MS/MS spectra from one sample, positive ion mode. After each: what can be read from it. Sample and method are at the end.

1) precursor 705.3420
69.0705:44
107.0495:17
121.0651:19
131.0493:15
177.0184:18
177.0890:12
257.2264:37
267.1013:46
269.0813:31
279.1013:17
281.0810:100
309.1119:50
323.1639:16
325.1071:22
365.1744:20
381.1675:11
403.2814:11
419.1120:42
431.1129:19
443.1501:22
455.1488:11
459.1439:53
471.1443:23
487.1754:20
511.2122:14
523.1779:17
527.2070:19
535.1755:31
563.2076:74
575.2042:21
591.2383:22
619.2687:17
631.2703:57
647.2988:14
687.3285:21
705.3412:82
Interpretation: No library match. Candidate ion formulas, none certain: C44H49O8+ 0.72; C36H53N2O10S+ 0.10. If right, neutral C44H48O8, [M+H]+. If C44H49O8+: assigned ions: 647.2988 C41H43O7+, 631.2703 C40H39O7+, 619.2687 C39H39O7+, 591.2383 C37H35O7+, 575.2042 C36H31O7+, 563.2076 C35H31O7+, 535.1755 C33H27O7+, 527.2070 C32H31O7+, 523.1779 C32H27O7+, 511.2122 C32H31O6+, 487.1754 C29H27O7+, 471.1443 C28H23O7+, 459.1439 C27H23O7+, 455.1488 C28H23O6+, 443.1501 C27H23O6+, 431.1129 C25H19O7+, 419.1120 C24H19O7+, 365.1744 C23H25O4+, 325.1071 C19H17O5+, 323.1639 C21H23O3+, 309.1119 C19H17O4+, 281.0810 C17H13O4+, 279.1013 C18H15O3+, 269.0813 C16H13O4+, 267.1013 C17H15O3+, 257.2264 C19H29+, 177.0184 C9H5O4+, 131.0493 C9H7O+, 121.0651 C8H9O+, 107.0495 C7H7O+, 69.0705 C5H9+. Retention 8.1 min.

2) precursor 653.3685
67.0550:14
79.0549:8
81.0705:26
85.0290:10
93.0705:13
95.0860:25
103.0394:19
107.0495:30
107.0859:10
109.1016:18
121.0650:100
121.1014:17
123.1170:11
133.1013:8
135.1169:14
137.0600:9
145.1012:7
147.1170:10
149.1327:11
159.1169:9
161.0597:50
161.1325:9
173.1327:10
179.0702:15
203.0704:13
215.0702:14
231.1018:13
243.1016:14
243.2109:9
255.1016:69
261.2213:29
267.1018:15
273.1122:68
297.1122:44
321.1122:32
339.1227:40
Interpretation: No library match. Candidate ion formulas, none certain: C38H53O9+ 0.76. If right, neutral C38H52O9, [M+H]+. If C38H53O9+: fragment formulas: 339.1227 C20H19O5+, 321.1122 C20H17O4+, 297.1122 C18H17O4+, 273.1122 C16H17O4+, 267.1018 C17H15O3+, 261.2213 C18H29O+, 255.1016 C16H15O3+, 243.2109 C18H27+, 243.1016 C15H15O3+, 231.1018 C14H15O3+, 215.0702 C13H11O3+, 203.0704 C12H11O3+, 179.0702 C10H11O3+, 173.1327 C13H17+, 161.1325 C12H17+, 161.0597 C10H9O2+, 159.1169 C12H15+, 149.1327 C11H17+, 147.1170 C11H15+, 145.1012 C11H13+, 137.0600 C8H9O2+, 135.1169 C10H15+, 133.1013 C10H13+, 123.1170 C9H15+, 121.1014 C9H13+, 121.0650 C8H9O+, 109.1016 C8H13+, 107.0859 C8H11+, 107.0495 C7H7O+, 103.0394 C4H7O3+, 95.0860 C7H11+, 93.0705 C7H9+, 85.0290 C4H5O2+, 81.0705 C6H9+, 79.0549 C6H7+, 67.0550 C5H7+. Retention 8.1 min.

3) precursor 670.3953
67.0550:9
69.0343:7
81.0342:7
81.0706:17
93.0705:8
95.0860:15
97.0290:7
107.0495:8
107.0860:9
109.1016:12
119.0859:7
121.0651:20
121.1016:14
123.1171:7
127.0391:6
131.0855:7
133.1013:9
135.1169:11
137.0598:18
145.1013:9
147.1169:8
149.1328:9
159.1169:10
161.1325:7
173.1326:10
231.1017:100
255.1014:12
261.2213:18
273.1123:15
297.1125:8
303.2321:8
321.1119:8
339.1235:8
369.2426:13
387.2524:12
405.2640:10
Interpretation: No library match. Candidate ion formulas, none certain: C38H56NO9+ 0.56. If right, neutral C38H55NO9, [M+H]+. If C38H56NO9+: fragments: 405.2640 C24H37O5+, 387.2524 C24H35O4+, 369.2426 C24H33O3+, 339.1235 C20H19O5+, 321.1119 C20H17O4+, 303.2321 C20H31O2+, 297.1125 C18H17O4+, 273.1123 C16H17O4+, 261.2213 C18H29O+, 255.1014 C16H15O3+, 231.1017 C14H15O3+, 173.1326 C13H17+, 161.1325 C12H17+, 159.1169 C12H15+, 149.1328 C11H17+, 147.1169 C11H15+, 145.1013 C11H13+, 137.0598 C8H9O2+, 135.1169 C10H15+, 133.1013 C10H13+, 131.0855 C10H11+, 127.0391 C6H7O3+, 123.1171 C9H15+, 121.1016 C9H13+, 121.0651 C8H9O+, 119.0859 C9H11+, 109.1016 C8H13+, 107.0860 C8H11+, 107.0495 C7H7O+, 97.0290 C5H5O2+, 95.0860 C7H11+, 93.0705 C7H9+, 81.0706 C6H9+, 81.0342 C5H5O+, 69.0343 C4H5O+, 67.0550 C5H7+. Retention 8.1 min.

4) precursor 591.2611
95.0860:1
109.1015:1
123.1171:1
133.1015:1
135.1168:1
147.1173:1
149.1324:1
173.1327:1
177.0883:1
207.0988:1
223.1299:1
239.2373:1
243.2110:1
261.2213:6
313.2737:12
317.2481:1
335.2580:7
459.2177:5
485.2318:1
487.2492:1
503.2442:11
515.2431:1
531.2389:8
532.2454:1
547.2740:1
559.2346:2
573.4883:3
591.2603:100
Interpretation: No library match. Candidate ion formulas, none certain: C22H43N2O16+ 0.49; C34H39O9+ 0.10. Precursor loses CH4O to 559.2346, C2H4O2 to 531.2389, C5H8O4 to 459.2177. Small ions: 123.1171 C9H15+, 109.1015 C8H13+, 95.0860 C7H11+. Retention 8.2 min.

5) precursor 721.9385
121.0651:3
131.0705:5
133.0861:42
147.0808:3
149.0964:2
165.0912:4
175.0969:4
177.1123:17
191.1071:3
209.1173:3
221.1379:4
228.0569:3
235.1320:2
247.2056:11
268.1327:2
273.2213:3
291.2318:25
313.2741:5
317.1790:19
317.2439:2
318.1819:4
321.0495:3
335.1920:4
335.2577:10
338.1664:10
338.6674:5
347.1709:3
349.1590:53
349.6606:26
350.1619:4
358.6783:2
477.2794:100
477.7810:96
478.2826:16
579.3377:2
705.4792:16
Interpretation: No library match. No confident formula. Small ions: 133.0861 C6H13O3+, 131.0705 C6H11O3+. Possible markers: 133.0861 (polyethylene glycol unit). Retention 8.4 min.

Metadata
Species: Glycyrrhiza glabra
Mass spectrometer: Orbitrap Fusion
Setting: botanical garden, adult live plants
Material: leaf
Title: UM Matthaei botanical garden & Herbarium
